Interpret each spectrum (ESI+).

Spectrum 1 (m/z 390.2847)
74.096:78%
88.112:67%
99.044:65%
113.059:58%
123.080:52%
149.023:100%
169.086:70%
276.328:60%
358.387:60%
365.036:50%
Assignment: Tentative composition C20H40NO6+. This scan alone may not settle the call. The spectrum may be mixed. RT = 1734 s CE 30.

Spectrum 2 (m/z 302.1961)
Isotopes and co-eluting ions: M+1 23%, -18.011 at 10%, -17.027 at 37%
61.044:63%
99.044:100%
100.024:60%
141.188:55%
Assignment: Tentative composition C15H28NO5+. Some main peaks are unassigned, so the spectrum may be mixed. RT = 1733 s CE 30.

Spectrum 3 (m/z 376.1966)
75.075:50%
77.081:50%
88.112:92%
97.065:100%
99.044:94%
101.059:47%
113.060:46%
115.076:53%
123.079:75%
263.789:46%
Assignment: Tentative composition C17H30NO8+. The spectrum may be mixed. RT = 1732 s CE 30.

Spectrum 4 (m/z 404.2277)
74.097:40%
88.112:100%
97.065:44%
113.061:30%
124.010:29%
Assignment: Tentative composition C19H34NO8+. This scan alone may not settle the call. The spectrum may be mixed. RT = 1735 s CE 30.

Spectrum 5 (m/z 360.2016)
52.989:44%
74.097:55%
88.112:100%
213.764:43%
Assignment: Tentative composition C17H30NO7+. This scan alone may not settle the call. The spectrum may be mixed. RT = 1735 s CE 30.

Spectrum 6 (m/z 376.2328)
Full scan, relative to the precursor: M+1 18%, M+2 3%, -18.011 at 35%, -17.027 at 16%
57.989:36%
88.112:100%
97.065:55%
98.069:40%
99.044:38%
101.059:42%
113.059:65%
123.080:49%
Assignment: Tentative composition C18H34NO7+. RT = 1734 s CE 30.

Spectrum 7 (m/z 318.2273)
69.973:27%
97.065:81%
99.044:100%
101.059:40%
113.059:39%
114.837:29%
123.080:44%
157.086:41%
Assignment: Tentative composition C16H32NO5+. The spectrum may be mixed. RT = 1735 s CE 30.

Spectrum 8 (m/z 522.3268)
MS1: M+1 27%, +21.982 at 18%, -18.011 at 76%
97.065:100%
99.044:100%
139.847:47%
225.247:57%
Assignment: Tentative composition C25H48NO10+. RT = 1732 s CE 30.

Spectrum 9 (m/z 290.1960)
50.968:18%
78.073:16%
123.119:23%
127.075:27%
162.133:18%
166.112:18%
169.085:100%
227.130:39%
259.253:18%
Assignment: Tentative composition C14H28NO5+. This scan alone may not settle the call. Some main peaks are unassigned, so the spectrum may be mixed. The spectrum may be mixed. RT = 1735 s CE 30.

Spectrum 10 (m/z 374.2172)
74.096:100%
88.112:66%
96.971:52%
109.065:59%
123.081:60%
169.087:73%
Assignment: Tentative composition C18H32NO7+. This scan alone may not settle the call. The spectrum may be mixed. RT = 1735 s CE 30.

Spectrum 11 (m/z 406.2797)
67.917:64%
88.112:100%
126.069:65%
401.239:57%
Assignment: Tentative composition C20H40NO7+. This scan alone may not settle the call. The spectrum may be mixed. RT = 1733 s CE 30.

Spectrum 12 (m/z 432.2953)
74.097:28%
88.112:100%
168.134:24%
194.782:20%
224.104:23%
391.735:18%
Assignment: Small ions: 88.112 C5H14N+, 74.097 C4H12N+. Formula candidates: C22H42NO7+ 0.47. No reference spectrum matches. The spectrum may be mixed. RT = 1733 s CE 30.

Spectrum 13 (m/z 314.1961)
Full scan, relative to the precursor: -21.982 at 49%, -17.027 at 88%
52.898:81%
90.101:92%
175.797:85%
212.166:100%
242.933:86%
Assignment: Tentative composition C16H28NO5+. This ion alone may not settle the call. Some main peaks are unassigned, so the spectrum may be mixed. RT = 1734 s CE 30.

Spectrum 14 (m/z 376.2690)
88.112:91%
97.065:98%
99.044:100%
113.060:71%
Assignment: Tentative composition C19H38NO6+. The spectrum may be mixed. RT = 1734 s CE 30.

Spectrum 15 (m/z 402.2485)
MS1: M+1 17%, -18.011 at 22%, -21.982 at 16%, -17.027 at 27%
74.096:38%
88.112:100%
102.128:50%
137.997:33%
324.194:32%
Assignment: Tentative composition C20H36NO7+. This scan alone may not settle the call. RT = 1733 s CE 30.

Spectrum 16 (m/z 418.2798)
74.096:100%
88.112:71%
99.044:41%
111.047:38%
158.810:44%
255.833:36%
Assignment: Tentative composition C21H40NO7+. This scan alone may not settle the call. The spectrum may be mixed. RT = 1733 s CE 30.

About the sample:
MS platform: Thermo Orbitrap ID-X Tribrid
Sample: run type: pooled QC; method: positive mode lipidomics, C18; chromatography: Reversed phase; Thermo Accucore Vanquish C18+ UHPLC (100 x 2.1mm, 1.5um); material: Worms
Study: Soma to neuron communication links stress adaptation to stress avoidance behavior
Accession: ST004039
